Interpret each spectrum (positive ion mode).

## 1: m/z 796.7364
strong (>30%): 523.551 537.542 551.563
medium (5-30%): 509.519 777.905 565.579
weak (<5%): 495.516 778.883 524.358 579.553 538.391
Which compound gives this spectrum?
Best ion formula, uncertain: C49H98NO6+. Retention 27.7 min.

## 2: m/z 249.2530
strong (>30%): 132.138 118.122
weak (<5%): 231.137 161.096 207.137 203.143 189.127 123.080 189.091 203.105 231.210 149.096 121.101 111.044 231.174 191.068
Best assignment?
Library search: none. Formula: undetermined. By mass alone: 132.138 C7H18NO+, 118.122 C6H16NO+. Retention 27.9 min.

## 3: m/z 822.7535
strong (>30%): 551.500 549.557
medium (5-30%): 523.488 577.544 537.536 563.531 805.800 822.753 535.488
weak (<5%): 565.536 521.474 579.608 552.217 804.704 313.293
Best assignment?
Ion formula C51H100NO6+; adduct and structure open. A better scan would help confirm this. Retention 27.9 min.

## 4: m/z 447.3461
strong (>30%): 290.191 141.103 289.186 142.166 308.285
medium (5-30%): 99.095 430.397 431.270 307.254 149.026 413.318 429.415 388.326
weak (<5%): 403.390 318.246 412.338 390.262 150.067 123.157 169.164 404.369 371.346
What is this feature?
Best ion formula, uncertain: C28H47O4+. A better scan would help confirm this. Some main peaks are unassigned, so the spectrum may be mixed. Retention 27.9 min.

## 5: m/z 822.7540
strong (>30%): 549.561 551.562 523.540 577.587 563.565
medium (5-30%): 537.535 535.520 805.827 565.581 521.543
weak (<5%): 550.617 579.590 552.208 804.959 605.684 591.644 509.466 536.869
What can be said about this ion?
Best ion formula, uncertain: C51H100NO6+. Retention 27.7 min.

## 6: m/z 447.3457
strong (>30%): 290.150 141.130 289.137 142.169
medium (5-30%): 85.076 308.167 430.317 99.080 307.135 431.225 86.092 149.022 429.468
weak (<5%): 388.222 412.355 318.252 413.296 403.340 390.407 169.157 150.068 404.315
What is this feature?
Best ion formula, uncertain: C28H47O4+. Some main peaks are unassigned, so the spectrum may be mixed. Retention 27.7 min.

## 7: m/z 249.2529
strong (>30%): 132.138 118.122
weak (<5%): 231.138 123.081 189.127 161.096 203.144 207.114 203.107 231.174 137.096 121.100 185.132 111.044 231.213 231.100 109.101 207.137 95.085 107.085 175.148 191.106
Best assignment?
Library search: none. Formula: undetermined. By mass alone: 132.138 C7H18NO+, 118.122 C6H16NO+. Retention 27.7 min.

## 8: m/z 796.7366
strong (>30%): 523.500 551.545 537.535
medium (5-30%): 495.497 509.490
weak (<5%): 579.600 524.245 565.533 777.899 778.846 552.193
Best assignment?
Best ion formula, uncertain: C49H98NO6+. A better scan would help confirm this. Retention 27.8 min.

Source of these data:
MS platform: LTQ Velos ETD
Run type: blank
Method: LC-MS/MS lipidomics positive mode
Title: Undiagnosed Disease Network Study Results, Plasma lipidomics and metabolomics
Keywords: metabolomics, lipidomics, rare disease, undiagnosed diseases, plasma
